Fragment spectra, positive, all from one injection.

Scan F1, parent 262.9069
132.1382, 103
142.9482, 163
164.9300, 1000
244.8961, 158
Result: Reads as inorganic or metal-containing ion. Confidence 0.80.

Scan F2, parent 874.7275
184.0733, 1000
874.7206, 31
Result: Lipid PC 42:0 (C50H100NO8P, [M+H]+); chains and positions are not fixed. Confidence 1.00.
Peaks: 184.0733 = C5H15NO4P+; 874.7206 = C50H101NO8P+ precursor

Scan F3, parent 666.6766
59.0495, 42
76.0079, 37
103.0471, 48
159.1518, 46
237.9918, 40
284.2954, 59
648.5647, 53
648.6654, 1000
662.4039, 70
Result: Tentatively the lipid Cer 43:0;O2 (C43H87NO3, [M+H]+). Confidence 0.50.
Peaks: 59.0495 = C3H7O+; 284.2954 = C18H38NO+; 648.6654 = C43H86NO2+ (H2O lost)

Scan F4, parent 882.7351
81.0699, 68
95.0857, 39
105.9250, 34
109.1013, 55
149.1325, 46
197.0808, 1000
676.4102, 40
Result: [M+NH4]+ of C59H92O4, probably Ubiquinol, COc1c(O)c(C)c(CC=C(C)CCC=C(C)CCC=C(C)CCC=C(C)CCC=C(C)CCC=C(C)CCC=C(C)CCC=C(C)CCC=C(C)CCC=C(C)C)c(O)c1OC. Likely class: Prenol lipids. Confidence 0.73.
Candidates for C59H92O4 [M+NH4]+, with the chance of each: Ubiquinol, COc1c(O)c(C)c(CC=C(C)CCC=C(C)CCC=C(C)CCC=C(C)CCC=C(C)CCC=C(C)CCC=C(C)CCC=C(C)CCC=C(C)CCC=C(C)C)c(O)c1OC, p=73%; none of these, p=27%
Peaks: 81.0699 = C6H9+; 109.1013 = C8H13+; 149.1325 = C11H17+; 197.0808 = C10H13O4+

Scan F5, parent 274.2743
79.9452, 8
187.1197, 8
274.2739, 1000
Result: Ion formula probably C16H36NO2+. This scan alone may not settle the call.

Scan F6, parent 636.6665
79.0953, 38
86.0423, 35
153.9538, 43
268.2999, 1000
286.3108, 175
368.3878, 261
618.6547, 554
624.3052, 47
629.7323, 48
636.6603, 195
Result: [M+H]+ of C42H85NO2; a weak lead is N-[(2S,3R)-3-hydroxyoctadecan-2-yl]tetracosanamide, CCCCCCCCCCCCCCCCCCCCCCCC(=O)NC(C)C(O)CCCCCCCCCCCCCCC or something close to it. Confidence 0.53.
Candidates for C42H85NO2 [M+H]+, with the chance of each: N-[(2S,3R)-3-hydroxyoctadecan-2-yl]tetracosanamide, CCCCCCCCCCCCCCCCCCCCCCCC(=O)NC(C)C(O)CCCCCCCCCCCCCCC, p=53%; N-(1-hydroxyoctadecan-2-yl)tetracosanamide, CCCCCCCCCCCCCCCCCCCCCCCC(=O)NC(CO)CCCCCCCCCCCCCCCC, p=5%; none of these, p=42%
Peaks: 268.2999 = C18H38N+; 286.3108 = C18H40NO+; 368.3878 = C24H50NO+; 618.6547 = C42H84NO+ (H2O lost); 636.6603 = C42H86NO2+ precursor

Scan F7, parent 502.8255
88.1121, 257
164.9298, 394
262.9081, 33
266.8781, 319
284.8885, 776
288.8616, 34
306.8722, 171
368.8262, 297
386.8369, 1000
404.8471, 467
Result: Reads as inorganic or metal-containing ion. Confidence 0.80.

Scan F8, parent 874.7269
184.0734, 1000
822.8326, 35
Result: Lipid PC 42:0 (C50H100NO8P, [M+H]+); chains and positions are not fixed. This scan alone may not settle the call. Confidence 0.91.
Peaks: 184.0734 = C5H15NO4P+

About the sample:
Organism: Homo sapiens
MS platform: Thermo Q Exactive Orbitrap
Strain: 22Rv1
Extract: butanol-methanol 1:1
Material: prostate cancer cells
Genotype: THEM6 knockout 1 (CRISPR)
Run details: chromatography: Reversed phase; Acquity CSH C18 (100 x 2.1mm, 1.7um); condition: 22rv1_T6_KO1
Dataset: THEM6-mediated lipid remodelling sustains stress resistance in cancer (Part 2)
Repository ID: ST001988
